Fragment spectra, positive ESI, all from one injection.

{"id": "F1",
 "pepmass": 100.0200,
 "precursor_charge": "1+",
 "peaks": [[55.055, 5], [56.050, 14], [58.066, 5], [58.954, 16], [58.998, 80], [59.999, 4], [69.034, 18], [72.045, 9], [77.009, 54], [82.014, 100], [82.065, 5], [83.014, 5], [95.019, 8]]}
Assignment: Unknown. RT = 0.2 min

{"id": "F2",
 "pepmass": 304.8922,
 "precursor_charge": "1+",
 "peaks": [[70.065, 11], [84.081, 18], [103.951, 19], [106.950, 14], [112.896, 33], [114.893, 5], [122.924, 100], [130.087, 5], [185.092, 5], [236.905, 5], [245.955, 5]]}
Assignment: Fragments with one fitting formula: 84.081 C5H10N+, 70.065 C4H8N+. RT = 0.3 min

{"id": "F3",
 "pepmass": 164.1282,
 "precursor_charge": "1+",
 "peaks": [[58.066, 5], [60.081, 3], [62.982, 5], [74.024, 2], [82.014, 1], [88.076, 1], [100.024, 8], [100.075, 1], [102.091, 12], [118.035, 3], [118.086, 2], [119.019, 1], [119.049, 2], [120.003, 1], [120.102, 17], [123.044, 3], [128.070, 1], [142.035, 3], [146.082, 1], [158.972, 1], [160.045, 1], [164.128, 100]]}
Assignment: Ion C7H18NO3+, likely [M]+ of C7H18NO3; structure open. This scan alone may not settle the call. Estimated probability 0.72. RT = 0.3 min.
Ranked candidates for C7H18NO3 [M]+: tris(2-hydroxyethyl)-methylazanium, C[N+](CCO)(CCO)CCO, p=35% | 1-hydroxyethyl-bis(2-hydroxyethyl)-methylazanium, CC(O)[N+](C)(CCO)CCO, p=3% | not listed, p=62%
Annotated peaks: 58.066 C3H8N+ | 60.081 C3H10N+ | 74.024 C2H4NO2+ loss of C5H14O | 88.076 C4H10NO+ loss of C3H8O2 | 100.075 C5H10NO+ loss of C2H8O2 | 102.091 C5H12NO+ loss of C2H6O2 | 118.086 C5H12NO2+ loss of C2H6O | 120.102 C5H14NO2+ loss of C2H4O | 164.128 C7H18NO3+ (precursor)

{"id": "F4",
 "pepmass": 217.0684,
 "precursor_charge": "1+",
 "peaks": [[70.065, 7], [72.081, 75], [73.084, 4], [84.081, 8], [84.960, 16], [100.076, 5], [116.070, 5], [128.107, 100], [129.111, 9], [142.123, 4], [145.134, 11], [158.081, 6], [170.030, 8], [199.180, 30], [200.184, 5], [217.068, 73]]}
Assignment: Ion formula probably C7H14NaO6+. This spectrum alone may not be enough to confirm it. Much of the strong signal is not assigned to this ion. RT = 0.3 min

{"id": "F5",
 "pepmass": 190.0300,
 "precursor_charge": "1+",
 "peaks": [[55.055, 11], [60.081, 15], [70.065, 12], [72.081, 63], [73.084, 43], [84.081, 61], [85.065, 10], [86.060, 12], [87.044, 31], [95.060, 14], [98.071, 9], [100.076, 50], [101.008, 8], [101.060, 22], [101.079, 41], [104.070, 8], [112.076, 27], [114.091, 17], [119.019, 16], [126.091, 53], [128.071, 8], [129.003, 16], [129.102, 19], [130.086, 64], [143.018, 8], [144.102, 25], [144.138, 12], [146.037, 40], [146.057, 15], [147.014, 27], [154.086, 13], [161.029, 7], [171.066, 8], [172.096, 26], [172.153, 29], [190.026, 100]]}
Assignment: Fragments with one fitting formula: 87.044 C4H7O2+, 86.060 C4H8NO+, 70.065 C4H8N+, 55.055 C4H7+. RT = 0.3 min

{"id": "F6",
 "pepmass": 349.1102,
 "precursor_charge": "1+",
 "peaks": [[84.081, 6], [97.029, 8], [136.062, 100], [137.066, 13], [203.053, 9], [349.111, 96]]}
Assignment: Fragments with one fitting formula: 136.062 C5H6N5+, 97.029 C5H5O2+, 84.081 C5H10N+. Formula candidates: C10H17N6O8+ 0.16. RT = 0.3 min

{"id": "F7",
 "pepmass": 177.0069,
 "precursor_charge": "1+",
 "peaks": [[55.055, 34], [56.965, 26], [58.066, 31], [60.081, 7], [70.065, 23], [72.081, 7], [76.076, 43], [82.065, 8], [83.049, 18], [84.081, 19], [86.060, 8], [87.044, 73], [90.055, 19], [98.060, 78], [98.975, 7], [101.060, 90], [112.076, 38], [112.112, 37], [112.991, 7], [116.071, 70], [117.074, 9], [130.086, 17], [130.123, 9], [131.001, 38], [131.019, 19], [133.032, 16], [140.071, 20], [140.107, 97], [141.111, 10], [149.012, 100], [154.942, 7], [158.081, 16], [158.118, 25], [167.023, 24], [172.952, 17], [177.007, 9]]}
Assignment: Likely calcium adduct ion: CaC4H9O5+. This scan alone may not settle the call. Estimated probability 0.81. RT = 0.3 min

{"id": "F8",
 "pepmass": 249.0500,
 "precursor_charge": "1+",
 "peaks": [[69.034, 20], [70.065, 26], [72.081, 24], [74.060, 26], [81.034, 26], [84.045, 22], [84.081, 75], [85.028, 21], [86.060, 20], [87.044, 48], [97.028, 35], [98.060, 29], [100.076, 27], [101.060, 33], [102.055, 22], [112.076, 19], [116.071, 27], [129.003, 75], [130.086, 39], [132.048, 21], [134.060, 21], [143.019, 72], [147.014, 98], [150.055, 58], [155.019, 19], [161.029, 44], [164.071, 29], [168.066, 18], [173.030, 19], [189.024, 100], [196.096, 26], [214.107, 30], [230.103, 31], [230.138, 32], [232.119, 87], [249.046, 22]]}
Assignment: Fragments with one fitting formula: 168.066 C8H10NO3+, 102.055 C4H8NO2+, 101.060 C5H9O2+, 98.060 C5H8NO+, 97.028 C5H5O2+, 87.044 C4H7O2+, 86.060 C4H8NO+, 85.028 C4H5O2+, 84.045 C4H6NO+, 81.034 C5H5O+, 74.060 C3H8NO+, 70.065 C4H8N+, 69.034 C4H5O+. RT = 0.3 min

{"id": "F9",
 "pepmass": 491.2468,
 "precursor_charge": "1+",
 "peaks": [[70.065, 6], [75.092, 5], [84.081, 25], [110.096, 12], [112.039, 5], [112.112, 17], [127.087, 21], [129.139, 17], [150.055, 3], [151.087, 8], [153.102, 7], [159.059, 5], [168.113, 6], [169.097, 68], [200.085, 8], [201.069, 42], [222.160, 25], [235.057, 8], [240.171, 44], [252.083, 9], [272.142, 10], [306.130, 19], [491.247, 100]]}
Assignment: Fragments with one fitting formula: 169.097 C8H13N2O2+, 168.113 C8H14N3O+, 153.102 C8H13N2O+, 151.087 C8H11N2O+, 129.139 C7H17N2+, 127.087 C6H11N2O+, 112.112 C7H14N+, 112.039 C5H6NO2+, 110.096 C7H12N+, 84.081 C5H10N+, 75.092 C3H11N2+, 70.065 C4H8N+. Formula candidates: C28H35N4O2S+ 0.11. RT = 0.4 min

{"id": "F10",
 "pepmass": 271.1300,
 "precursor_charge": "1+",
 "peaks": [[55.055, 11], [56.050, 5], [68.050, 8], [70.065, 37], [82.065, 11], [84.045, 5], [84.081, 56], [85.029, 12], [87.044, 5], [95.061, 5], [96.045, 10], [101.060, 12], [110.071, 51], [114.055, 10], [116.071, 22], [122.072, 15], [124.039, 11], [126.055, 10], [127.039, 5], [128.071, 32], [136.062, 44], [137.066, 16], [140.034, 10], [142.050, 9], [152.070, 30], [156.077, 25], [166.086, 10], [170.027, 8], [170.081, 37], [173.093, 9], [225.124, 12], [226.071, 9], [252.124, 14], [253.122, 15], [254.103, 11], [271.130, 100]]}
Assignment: Losses from the precursor: NH3 to 254.103, CH2O2 to 225.124, C8H13NO5 to 68.050. Fragments with one fitting formula: 173.093 C7H13N2O3+, 170.081 C8H12NO3+, 152.070 C8H10NO2+, 142.050 C6H8NO3+, 140.034 C6H6NO3+, 136.062 C5H6N5+, 128.071 C6H10NO2+, 127.039 C6H7O3+, 126.055 C6H8NO2+, 124.039 C6H6NO2+, 122.072 C6H8N3+, 116.071 C5H10NO2+, 114.055 C5H8NO2+, 110.071 C5H8N3+, 101.060 C5H9O2+, 96.045 C5H6NO+, 95.061 C5H7N2+, 87.044 C4H7O2+, 85.029 C4H5O2+, 84.081 C5H10N+, 84.045 C4H6NO+, 82.065 C5H8N+, 70.065 C4H8N+, 68.050 C4H6N+, 56.050 C3H6N+, 55.055 C4H7+. Formula candidates: C13H15N6O+ 0.13. RT = 0.4 min

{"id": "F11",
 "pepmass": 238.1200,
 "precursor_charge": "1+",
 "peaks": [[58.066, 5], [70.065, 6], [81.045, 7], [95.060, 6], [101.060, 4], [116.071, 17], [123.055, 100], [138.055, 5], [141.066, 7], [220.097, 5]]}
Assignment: Fragments with one fitting formula: 141.066 C6H9N2O2+, 138.055 C7H8NO2+, 123.055 C6H7N2O+, 116.071 C5H10NO2+, 95.060 C5H7N2+, 81.045 C4H5N2+, 70.065 C4H8N+. RT = 0.4 min

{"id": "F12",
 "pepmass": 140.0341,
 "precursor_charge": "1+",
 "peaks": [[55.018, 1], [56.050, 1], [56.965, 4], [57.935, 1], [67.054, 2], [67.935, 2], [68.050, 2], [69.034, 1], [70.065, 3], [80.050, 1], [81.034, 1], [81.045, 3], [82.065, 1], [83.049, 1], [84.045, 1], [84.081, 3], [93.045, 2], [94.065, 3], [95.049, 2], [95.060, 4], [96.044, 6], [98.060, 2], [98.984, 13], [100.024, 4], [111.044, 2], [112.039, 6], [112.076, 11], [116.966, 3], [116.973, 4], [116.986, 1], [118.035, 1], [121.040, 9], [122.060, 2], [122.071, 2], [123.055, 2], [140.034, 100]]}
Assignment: Ion C6H6NO3+, likely [M+H]+ of C6H5NO3; structure open. RT = 0.4 min

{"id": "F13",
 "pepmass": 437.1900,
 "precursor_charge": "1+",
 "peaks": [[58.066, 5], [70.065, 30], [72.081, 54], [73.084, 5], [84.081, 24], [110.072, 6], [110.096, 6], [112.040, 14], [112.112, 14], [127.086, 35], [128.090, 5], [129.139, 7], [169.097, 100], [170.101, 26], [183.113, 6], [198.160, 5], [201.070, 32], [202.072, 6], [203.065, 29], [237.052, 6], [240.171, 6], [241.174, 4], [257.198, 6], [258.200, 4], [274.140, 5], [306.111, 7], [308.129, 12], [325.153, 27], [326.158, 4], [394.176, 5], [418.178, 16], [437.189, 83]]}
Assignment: Fragments with one fitting formula: 169.097 C8H13N2O2+, 129.139 C7H17N2+, 127.086 C6H11N2O+, 112.112 C7H14N+, 112.040 C5H6NO2+, 110.096 C7H12N+, 84.081 C5H10N+, 72.081 C4H10N+, 70.065 C4H8N+. RT = 0.4 min

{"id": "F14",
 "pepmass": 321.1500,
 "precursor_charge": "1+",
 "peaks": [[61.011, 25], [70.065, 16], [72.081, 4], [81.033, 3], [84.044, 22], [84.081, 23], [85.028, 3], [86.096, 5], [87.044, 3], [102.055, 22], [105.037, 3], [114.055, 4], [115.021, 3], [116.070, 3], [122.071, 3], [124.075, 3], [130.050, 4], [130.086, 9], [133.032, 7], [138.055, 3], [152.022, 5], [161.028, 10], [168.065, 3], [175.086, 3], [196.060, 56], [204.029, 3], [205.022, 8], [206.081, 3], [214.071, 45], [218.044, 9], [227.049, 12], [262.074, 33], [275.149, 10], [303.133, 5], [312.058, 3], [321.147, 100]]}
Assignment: Fragments with one fitting formula: 122.071 C6H8N3+, 116.070 C5H10NO2+, 114.055 C5H8NO2+, 102.055 C4H8NO2+, 86.096 C5H12N+, 85.028 C4H5O2+, 84.081 C5H10N+, 84.044 C4H6NO+, 72.081 C4H10N+, 70.065 C4H8N+. RT = 0.5 min

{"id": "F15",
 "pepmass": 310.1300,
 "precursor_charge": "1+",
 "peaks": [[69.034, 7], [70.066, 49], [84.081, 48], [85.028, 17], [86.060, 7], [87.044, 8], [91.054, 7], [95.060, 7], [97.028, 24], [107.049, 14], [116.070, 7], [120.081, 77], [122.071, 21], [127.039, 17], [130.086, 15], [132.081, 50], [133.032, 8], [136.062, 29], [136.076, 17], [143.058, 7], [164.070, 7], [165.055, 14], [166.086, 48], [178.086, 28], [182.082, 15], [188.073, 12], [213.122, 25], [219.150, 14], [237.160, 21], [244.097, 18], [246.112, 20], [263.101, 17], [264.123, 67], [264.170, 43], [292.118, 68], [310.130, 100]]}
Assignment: Fragments with one fitting formula: 136.076 C8H10NO+, 136.062 C5H6N5+, 132.081 C9H10N+, 130.086 C6H12NO2+, 127.039 C6H7O3+, 122.071 C6H8N3+, 120.081 C8H10N+, 116.070 C5H10NO2+, 107.049 C7H7O+, 97.028 C5H5O2+, 95.060 C5H7N2+, 91.054 C7H7+, 87.044 C4H7O2+, 86.060 C4H8NO+, 85.028 C4H5O2+, 84.081 C5H10N+, 70.066 C4H8N+, 69.034 C4H5O+. RT = 0.5 min

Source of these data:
Source: Mus musculus
Instrument: Q Exactive
Treatment: BBS (control)
Time: surgery
Method: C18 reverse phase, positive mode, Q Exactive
Sleep: ad libitum
Strain: C57BL/6N
Extract: methanol-water (1:1)
Latitude and longitude as deposited: 42.06 N, 87.67 W
Material: stool
Dataset: ONR Primary - Stool
Tags: sleep, GNPS, ONR, Stool, Metabolomics
